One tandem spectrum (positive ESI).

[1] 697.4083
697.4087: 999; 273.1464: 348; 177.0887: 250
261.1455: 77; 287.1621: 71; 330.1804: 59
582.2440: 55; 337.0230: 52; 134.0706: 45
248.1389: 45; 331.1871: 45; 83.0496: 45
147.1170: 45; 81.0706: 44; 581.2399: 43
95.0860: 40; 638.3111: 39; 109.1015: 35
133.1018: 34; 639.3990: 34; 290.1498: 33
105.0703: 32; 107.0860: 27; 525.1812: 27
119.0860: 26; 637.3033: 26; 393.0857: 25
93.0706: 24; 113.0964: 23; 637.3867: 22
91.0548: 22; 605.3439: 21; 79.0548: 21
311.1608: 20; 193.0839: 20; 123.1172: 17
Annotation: Fragments with one fitting formula: 147.1170 C11H15+, 133.1018 C10H13+, 119.0860 C9H11+, 113.0964 C7H13O+, 109.1015 C8H13+, 107.0860 C8H11+, 105.0703 C8H9+, 95.0860 C7H11+, 93.0706 C7H9+, 91.0548 C7H7+, 83.0496 C5H7O+, 81.0706 C6H9+, 79.0548 C6H7+. Formula: undetermined. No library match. Eluted at 13.5 min.

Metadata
Organism listed for the study: Streptomyces
Mass spectrometer: Q Exactive
Extract: methanol
Study: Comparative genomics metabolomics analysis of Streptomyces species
